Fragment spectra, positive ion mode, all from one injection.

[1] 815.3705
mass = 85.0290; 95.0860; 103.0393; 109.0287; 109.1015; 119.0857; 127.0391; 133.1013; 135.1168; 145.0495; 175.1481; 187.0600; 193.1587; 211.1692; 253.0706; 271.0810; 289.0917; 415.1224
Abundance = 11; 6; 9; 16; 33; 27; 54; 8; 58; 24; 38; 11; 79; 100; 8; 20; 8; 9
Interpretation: Best ion formula, uncertain: C39H59O18+. Retention time: 5.1 min.

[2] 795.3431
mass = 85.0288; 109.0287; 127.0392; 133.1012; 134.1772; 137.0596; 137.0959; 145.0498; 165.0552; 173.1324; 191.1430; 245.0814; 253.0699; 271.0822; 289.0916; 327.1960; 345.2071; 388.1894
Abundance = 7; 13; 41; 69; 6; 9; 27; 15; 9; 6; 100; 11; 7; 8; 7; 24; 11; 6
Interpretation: Fragments with one fitting formula: 173.1324 C13H17+, 133.1012 C10H13+, 127.0392 C6H7O3+, 109.0287 C6H5O2+, 85.0288 C4H5O2+. Formula: undetermined. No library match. Retention time: 5.1 min.

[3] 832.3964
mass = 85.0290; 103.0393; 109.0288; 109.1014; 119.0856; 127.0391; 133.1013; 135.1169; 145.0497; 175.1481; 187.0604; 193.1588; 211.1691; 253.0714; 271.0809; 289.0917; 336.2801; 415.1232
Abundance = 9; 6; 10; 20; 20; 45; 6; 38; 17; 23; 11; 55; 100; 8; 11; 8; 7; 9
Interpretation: C39H62NO18+; most likely C39H58O18 as [M+NH4]+. No structure assigned. Retention time: 5.1 min.

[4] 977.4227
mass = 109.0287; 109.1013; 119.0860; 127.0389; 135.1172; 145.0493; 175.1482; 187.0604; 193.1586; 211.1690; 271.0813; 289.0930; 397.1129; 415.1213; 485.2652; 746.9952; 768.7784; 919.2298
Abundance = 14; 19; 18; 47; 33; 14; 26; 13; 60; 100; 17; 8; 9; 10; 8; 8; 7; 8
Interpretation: Best ion formula, uncertain: C45H69O23+. Retention time: 4.9 min.

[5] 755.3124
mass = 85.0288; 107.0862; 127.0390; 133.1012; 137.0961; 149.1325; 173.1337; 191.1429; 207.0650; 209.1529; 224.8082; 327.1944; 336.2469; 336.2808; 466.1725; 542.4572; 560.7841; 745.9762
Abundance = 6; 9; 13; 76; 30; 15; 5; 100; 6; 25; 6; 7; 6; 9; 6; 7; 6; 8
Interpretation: Best ion formula, uncertain: C36H51O17+. Another ion of the same compound would help confirm this. Retention time: 5.1 min.

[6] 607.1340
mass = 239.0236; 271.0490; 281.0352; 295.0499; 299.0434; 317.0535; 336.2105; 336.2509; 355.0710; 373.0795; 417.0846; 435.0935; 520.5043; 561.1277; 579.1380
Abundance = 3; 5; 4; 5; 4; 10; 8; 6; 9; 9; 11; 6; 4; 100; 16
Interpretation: Losses from the precursor: CO to 579.1380, CH2O2 to 561.1277. Formula: undetermined. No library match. Retention time: 4.9 min.

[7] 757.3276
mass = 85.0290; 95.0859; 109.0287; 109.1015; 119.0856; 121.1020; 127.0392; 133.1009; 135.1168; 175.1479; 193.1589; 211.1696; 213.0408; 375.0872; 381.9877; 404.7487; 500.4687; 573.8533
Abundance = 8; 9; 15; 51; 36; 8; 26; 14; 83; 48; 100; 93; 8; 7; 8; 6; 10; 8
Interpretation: Candidate ion formulas, none certain: C36H53O17+, score 0.75. If right, neutral C36H52O17, [M+H]+. Assuming C36H53O17+: fragments: 211.1696 C13H23O2+, 193.1589 C13H21O+, 135.1168 C10H15+. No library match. Retention time: 5.1 min.

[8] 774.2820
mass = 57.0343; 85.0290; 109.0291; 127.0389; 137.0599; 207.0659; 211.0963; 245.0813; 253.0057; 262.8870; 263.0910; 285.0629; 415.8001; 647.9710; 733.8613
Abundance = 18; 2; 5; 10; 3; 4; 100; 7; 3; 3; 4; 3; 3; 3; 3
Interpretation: Main product ions: 211.0963 C11H15O4+, 127.0389 C6H7O3+, 57.0343 C3H5O+. Best ion formula, uncertain: C34H48NO19+. Retention time: 4.9 min.

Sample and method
Species: Canistrum seidelianum
Instrument: Orbitrap Fusion
Setting: botanical garden, adult live plants
Material: leaf
Data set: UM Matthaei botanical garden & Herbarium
